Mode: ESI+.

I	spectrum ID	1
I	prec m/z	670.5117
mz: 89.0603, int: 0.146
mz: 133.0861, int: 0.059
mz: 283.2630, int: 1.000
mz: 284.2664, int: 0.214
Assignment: [M+NH4]+ of C34H68O11; probably CCCCCCCCCCCCCCCC(=O)OCCOCCOCCOCCOCCOCCOCCOCCOCCO or a near isomer. Class: Fatty Acyls. (p = 0.71). Elutes at 859 s.
Ranked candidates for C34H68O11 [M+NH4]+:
- CCCCCCCCCCCCCCCC(=O)OCCOCCOCCOCCOCCOCCOCCOCCOCCO, p=71%
- something else, p=29%
Fragment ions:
- 89.0603 = C4H9O2+
- 133.0861 = C6H13O3+
- 283.2630 = C18H35O2+

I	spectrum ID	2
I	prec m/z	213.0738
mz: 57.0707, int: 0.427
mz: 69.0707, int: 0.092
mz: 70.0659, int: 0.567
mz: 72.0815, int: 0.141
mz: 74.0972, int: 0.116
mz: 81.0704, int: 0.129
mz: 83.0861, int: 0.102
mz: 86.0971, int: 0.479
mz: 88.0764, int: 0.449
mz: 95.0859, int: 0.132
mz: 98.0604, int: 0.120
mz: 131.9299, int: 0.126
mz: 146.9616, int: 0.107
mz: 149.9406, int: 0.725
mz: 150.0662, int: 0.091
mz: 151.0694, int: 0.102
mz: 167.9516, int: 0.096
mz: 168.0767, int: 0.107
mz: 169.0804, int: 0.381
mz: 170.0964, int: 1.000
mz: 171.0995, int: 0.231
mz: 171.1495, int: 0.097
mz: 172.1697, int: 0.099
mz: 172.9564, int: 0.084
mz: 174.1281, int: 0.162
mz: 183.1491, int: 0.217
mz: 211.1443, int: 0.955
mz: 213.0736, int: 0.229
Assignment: By mass alone: 168.0767 C7H10N3O2+, 83.0861 C6H11+, 81.0704 C6H9+, 70.0659 C4H8N+, 69.0707 C5H9+, 57.0707 C4H9+. Formula: undetermined. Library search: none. Elutes at 851 s.

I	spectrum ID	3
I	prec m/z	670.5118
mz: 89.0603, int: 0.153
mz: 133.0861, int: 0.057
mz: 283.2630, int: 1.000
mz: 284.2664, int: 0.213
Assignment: [M+NH4]+ of C34H68O11; probably CCCCCCCCCCCCCCCC(=O)OCCOCCOCCOCCOCCOCCOCCOCCOCCO or a near isomer. Class: Fatty Acyls. (p = 0.71). Elutes at 866 s.
Ranked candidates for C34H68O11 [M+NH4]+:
- CCCCCCCCCCCCCCCC(=O)OCCOCCOCCOCCOCCOCCOCCOCCOCCO, p=71%
- something else, p=29%
Fragment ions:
- 89.0603 = C4H9O2+
- 133.0861 = C6H13O3+
- 283.2630 = C18H35O2+

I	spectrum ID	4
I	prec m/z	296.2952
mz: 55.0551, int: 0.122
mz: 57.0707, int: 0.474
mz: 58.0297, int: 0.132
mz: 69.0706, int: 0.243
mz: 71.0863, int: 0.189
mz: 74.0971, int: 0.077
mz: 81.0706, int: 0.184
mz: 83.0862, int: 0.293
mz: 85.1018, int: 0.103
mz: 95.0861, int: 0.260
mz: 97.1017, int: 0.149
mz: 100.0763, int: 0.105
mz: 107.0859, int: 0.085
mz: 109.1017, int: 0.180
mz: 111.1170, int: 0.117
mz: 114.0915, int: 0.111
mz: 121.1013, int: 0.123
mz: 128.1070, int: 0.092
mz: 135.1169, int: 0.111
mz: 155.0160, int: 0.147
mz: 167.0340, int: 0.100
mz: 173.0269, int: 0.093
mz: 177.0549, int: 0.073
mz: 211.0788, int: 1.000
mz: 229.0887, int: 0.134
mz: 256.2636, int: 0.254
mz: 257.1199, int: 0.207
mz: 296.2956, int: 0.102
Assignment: Tentative composition C19H38NO+. (p = 0.88). Elutes at 851 s.
Fragment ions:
- 55.0551 = C4H7+
- 57.0707 = C4H9+
- 58.0297 = C2H4NO+
- 69.0706 = C5H9+
- 71.0863 = C5H11+
- 74.0971 = C4H12N+
- 81.0706 = C6H9+
- 83.0862 = C6H11+
- 85.1018 = C6H13+
- 95.0861 = C7H11+
- 97.1017 = C7H13+
- 100.0763 = C5H10NO+
- 107.0859 = C8H11+
- 109.1017 = C8H13+
- 111.1170 = C8H15+
- 114.0915 = C6H12NO+
- 121.1013 = C9H13+
- 128.1070 = C7H14NO+
- 135.1169 = C10H15+
- 256.2636 = C16H34NO+ loss of C3H4
- 296.2956 = C19H38NO+ precursor

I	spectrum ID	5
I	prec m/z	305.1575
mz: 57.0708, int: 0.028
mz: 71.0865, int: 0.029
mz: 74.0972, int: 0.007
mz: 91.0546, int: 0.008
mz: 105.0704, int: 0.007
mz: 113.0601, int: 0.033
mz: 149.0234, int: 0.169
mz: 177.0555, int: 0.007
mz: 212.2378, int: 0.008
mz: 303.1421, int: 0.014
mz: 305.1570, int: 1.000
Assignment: Ranked ion formulas (unconfirmed): C12H26NaO7+ (score 0.64, explains 73%). If right, neutral C12H26O7, [M+Na]+. Under C12H26NaO7+: assigned ions: 113.0601 C6H9O2+, 105.0704 C8H9+, 91.0546 C7H7+, 71.0865 C5H11+, 57.0708 C4H9+. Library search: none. Elutes at 850 s.

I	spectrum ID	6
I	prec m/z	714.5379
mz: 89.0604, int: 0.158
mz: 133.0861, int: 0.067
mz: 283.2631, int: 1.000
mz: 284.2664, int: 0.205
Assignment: [M+NH4]+ of C36H72O12; probably CCCCCCCCCCCCCCCC(=O)OCCOCCOCCOCCOCCOCCOCCOCCOCCOCCO or a near isomer. Class: Fatty Acyls. (p = 0.74). Elutes at 866 s.
Ranked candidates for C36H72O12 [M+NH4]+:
- CCCCCCCCCCCCCCCC(=O)OCCOCCOCCOCCOCCOCCOCCOCCOCCOCCO, p=74%
- something else, p=26%
Fragment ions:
- 89.0604 = C4H9O2+
- 133.0861 = C6H13O3+
- 283.2631 = C18H35O2+

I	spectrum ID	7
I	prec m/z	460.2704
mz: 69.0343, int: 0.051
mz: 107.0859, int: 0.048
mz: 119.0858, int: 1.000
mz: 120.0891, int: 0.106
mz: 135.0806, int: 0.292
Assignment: By mass alone: 119.0858 C9H11+, 69.0343 C4H5O+. Formula: undetermined. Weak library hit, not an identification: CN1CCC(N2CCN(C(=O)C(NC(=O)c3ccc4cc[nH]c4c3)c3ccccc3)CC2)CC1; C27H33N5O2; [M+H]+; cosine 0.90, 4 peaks. Elutes at 856 s.

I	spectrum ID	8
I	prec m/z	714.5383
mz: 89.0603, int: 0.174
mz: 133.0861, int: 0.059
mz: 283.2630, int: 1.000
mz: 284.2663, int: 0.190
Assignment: [M+NH4]+ of C36H72O12; probably CCCCCCCCCCCCCCCC(=O)OCCOCCOCCOCCOCCOCCOCCOCCOCCOCCO or a near isomer. Class: Fatty Acyls. (p = 0.74). Elutes at 852 s.
Ranked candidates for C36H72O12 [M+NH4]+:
- CCCCCCCCCCCCCCCC(=O)OCCOCCOCCOCCOCCOCCOCCOCCOCCOCCO, p=74%
- something else, p=26%
Fragment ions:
- 89.0603 = C4H9O2+
- 133.0861 = C6H13O3+
- 283.2630 = C18H35O2+

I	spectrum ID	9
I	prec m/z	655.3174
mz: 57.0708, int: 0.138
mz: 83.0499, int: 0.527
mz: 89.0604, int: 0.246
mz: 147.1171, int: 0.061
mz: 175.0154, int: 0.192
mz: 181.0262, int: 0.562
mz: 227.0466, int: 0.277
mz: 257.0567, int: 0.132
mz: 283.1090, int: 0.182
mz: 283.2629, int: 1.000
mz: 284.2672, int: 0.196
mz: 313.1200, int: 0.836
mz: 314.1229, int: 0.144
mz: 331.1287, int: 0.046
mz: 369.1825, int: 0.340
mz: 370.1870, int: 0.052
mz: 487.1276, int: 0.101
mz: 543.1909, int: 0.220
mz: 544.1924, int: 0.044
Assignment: By mass alone: 147.1171 C11H15+, 89.0604 C4H9O2+, 83.0499 C5H7O+. Formula: undetermined. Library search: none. Elutes at 854 s.

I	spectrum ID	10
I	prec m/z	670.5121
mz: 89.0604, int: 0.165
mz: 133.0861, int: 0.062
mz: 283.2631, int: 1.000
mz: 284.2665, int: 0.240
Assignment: [M+NH4]+ of C34H68O11; probably CCCCCCCCCCCCCCCC(=O)OCCOCCOCCOCCOCCOCCOCCOCCOCCO or a near isomer. Class: Fatty Acyls. (p = 0.71). Elutes at 863 s.
Ranked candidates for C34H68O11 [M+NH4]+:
- CCCCCCCCCCCCCCCC(=O)OCCOCCOCCOCCOCCOCCOCCOCCOCCO, p=71%
- something else, p=29%
Fragment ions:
- 89.0604 = C4H9O2+
- 133.0861 = C6H13O3+
- 283.2631 = C18H35O2+

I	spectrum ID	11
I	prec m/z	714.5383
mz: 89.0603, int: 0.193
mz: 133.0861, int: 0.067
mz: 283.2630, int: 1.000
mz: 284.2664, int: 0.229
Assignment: [M+NH4]+ of C36H72O12; probably CCCCCCCCCCCCCCCC(=O)OCCOCCOCCOCCOCCOCCOCCOCCOCCOCCO or a near isomer. Class: Fatty Acyls. (p = 0.74). Elutes at 863 s.
Ranked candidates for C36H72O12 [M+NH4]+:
- CCCCCCCCCCCCCCCC(=O)OCCOCCOCCOCCOCCOCCOCCOCCOCCOCCO, p=74%
- something else, p=26%
Fragment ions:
- 89.0603 = C4H9O2+
- 133.0861 = C6H13O3+
- 283.2630 = C18H35O2+

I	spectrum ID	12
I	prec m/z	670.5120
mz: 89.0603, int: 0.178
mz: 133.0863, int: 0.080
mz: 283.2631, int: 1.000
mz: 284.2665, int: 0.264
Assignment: [M+NH4]+ of C34H68O11; probably CCCCCCCCCCCCCCCC(=O)OCCOCCOCCOCCOCCOCCOCCOCCOCCO or a near isomer. Class: Fatty Acyls. (p = 0.70). Elutes at 851 s.
Ranked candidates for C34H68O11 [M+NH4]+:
- CCCCCCCCCCCCCCCC(=O)OCCOCCOCCOCCOCCOCCOCCOCCOCCO, p=70%
- something else, p=30%
Fragment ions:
- 89.0603 = C4H9O2+
- 133.0863 = C6H13O3+
- 283.2631 = C18H35O2+

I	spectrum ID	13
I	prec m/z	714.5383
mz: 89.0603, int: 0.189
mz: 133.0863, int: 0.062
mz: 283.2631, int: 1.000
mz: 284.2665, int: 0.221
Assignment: [M+NH4]+ of C36H72O12; probably CCCCCCCCCCCCCCCC(=O)OCCOCCOCCOCCOCCOCCOCCOCCOCCOCCO or a near isomer. Class: Fatty Acyls. (p = 0.74). Elutes at 855 s.
Ranked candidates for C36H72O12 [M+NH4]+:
- CCCCCCCCCCCCCCCC(=O)OCCOCCOCCOCCOCCOCCOCCOCCOCCOCCO, p=74%
- something else, p=26%
Fragment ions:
- 89.0603 = C4H9O2+
- 133.0863 = C6H13O3+
- 283.2631 = C18H35O2+

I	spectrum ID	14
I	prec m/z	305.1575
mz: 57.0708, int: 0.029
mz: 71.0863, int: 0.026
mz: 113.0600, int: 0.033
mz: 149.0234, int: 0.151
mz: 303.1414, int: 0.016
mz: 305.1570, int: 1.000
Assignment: Ranked ion formulas (unconfirmed): C12H26NaO7+ (score 0.60, explains 74%). If right, neutral C12H26O7, [M+Na]+. Under C12H26NaO7+: fragment formulas: 113.0600 C6H9O2+, 71.0863 C5H11+, 57.0708 C4H9+. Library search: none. Elutes at 864 s.

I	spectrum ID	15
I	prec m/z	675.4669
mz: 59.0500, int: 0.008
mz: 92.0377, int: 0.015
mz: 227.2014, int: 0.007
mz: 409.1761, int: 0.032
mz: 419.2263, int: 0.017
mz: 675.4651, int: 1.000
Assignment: Tentative composition C34H68NaO11+. A better scan would help confirm this. Elutes at 867 s.

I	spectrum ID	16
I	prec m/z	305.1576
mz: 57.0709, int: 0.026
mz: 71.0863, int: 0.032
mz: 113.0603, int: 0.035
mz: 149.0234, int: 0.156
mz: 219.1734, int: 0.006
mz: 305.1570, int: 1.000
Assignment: Ranked ion formulas (unconfirmed): C12H26NaO7+ (score 0.56, explains 70%). If right, neutral C12H26O7, [M+Na]+. Under C12H26NaO7+: peaks explained: 113.0603 C6H9O2+, 71.0863 C5H11+, 57.0709 C4H9+. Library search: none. Elutes at 857 s.

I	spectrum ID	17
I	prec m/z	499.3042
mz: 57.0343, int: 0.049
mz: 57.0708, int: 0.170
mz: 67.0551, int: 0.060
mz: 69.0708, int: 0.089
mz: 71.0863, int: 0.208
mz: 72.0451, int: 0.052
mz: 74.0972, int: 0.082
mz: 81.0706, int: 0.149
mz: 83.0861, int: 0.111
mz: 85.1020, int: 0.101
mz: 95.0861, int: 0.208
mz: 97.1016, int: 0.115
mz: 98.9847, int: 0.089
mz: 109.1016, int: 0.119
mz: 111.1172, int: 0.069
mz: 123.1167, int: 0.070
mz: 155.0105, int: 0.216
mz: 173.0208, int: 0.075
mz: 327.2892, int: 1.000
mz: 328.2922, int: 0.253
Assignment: Tentatively the lipid LPG 17:0 (C23H47O9P, [M+H]+). (p = 0.66). Elutes at 851 s.
Fragment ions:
- 57.0343 = C3H5O+
- 57.0708 = C4H9+
- 67.0551 = C5H7+
- 69.0708 = C5H9+
- 71.0863 = C5H11+
- 81.0706 = C6H9+
- 83.0861 = C6H11+
- 85.1020 = C6H13+
- 95.0861 = C7H11+
- 97.1016 = C7H13+
- 98.9847 = H4O4P+
- 109.1016 = C8H13+
- 111.1172 = C8H15+
- 123.1167 = C9H15+
- 155.0105 = C3H8O5P+
- 173.0208 = C3H10O6P+
- 327.2892 = C20H39O3+

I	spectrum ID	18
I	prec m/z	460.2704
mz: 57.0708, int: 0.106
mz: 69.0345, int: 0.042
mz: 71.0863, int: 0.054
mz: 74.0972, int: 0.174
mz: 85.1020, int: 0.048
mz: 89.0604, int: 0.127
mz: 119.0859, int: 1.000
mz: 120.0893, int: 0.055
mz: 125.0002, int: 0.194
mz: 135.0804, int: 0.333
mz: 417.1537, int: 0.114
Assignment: By mass alone: 119.0859 C9H11+, 89.0604 C4H9O2+, 74.0972 C4H12N+, 71.0863 C5H11+. Formula: undetermined. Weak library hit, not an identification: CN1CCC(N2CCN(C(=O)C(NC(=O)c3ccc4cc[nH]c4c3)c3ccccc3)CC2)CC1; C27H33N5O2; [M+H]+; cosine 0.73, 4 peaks. Elutes at 864 s.

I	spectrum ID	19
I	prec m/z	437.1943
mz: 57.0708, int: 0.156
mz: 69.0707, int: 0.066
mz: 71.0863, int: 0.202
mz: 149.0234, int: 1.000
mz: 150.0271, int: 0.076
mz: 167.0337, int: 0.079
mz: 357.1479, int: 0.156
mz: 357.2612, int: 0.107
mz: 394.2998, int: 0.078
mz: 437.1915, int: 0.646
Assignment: By mass alone: 71.0863 C5H11+, 69.0707 C5H9+. Formula: undetermined. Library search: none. Elutes at 863 s.

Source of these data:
Source: Theonella swinhoei
Acquired on: Q Exactive
Study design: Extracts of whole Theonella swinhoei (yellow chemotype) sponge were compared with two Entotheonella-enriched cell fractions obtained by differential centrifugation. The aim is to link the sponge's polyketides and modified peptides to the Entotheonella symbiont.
Strain: yellow chemotype
Material: whole sponge
Data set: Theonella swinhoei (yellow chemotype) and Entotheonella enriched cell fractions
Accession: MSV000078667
